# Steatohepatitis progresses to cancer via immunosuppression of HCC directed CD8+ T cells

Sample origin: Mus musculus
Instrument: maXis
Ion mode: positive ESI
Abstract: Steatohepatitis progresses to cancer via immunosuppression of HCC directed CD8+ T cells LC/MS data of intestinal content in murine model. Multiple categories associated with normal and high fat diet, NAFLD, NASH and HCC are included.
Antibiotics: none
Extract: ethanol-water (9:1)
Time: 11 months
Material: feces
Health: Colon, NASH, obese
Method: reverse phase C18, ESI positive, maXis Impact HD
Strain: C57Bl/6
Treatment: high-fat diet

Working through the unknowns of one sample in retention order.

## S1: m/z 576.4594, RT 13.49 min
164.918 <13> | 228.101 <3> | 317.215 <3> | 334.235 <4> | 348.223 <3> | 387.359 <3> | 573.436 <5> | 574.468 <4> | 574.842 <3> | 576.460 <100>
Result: The ion is C33H63NNaO5+. Another ion of the same compound would help confirm this.

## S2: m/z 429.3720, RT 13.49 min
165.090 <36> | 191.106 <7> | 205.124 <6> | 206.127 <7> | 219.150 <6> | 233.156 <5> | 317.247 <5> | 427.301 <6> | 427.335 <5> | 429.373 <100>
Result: Ion formula probably C29H49O2+.

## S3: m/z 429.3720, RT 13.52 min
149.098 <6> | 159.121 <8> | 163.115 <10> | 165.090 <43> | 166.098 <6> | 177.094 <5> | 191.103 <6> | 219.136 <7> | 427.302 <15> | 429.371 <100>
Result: The ion is C29H49O2+.

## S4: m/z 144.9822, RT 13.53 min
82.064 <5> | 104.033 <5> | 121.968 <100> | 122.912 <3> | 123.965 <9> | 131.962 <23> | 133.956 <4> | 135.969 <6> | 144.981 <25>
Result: Reads as inorganic or metal-containing ion.

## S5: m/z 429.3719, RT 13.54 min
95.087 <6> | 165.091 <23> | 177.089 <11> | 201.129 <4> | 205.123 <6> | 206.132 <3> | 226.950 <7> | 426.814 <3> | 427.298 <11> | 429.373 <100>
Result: The ion is C29H49O2+.

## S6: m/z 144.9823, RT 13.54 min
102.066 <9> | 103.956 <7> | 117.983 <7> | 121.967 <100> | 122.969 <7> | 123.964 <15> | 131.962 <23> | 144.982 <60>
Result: Reads as inorganic or metal-containing ion.

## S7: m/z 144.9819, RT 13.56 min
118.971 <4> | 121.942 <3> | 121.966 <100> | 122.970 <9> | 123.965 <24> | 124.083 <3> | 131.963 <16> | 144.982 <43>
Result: Reads as inorganic or metal-containing ion.

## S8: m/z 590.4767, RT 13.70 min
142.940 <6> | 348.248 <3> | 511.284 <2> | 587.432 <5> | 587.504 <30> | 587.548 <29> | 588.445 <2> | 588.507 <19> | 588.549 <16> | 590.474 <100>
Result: Ion formula probably C34H65NNaO5+. Another ion of the same compound would help confirm this.

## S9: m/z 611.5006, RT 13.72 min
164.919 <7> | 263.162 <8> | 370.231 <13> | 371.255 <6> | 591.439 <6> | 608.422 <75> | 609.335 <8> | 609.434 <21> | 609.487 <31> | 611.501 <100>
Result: Ion formula probably C40H67O4+. A better scan would help confirm this.

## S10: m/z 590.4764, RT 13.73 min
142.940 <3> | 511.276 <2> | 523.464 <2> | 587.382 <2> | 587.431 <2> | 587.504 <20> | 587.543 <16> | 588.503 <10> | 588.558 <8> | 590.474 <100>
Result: Ion formula probably C34H65NNaO5+. A better scan would help confirm this.

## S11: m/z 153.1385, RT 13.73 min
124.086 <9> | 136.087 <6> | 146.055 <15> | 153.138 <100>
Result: Ion formula probably C9H17N2+. A better scan would help confirm this.

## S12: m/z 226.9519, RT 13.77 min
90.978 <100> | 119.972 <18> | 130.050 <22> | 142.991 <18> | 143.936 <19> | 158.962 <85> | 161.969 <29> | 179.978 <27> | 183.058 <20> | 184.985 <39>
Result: Reads as inorganic or metal-containing ion.

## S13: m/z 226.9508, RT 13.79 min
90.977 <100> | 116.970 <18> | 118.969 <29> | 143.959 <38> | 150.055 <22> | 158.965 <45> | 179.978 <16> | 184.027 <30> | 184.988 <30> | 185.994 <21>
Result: Reads as inorganic or metal-containing ion.

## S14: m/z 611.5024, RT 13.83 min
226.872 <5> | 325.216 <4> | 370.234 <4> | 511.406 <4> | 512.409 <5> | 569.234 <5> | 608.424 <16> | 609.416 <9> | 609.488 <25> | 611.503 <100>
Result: Ion formula probably C40H67O4+.

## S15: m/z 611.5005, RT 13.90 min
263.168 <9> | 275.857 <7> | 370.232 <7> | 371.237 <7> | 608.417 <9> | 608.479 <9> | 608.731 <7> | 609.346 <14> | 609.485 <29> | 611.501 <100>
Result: Ion formula probably C40H67O4+. A better scan would help confirm this.
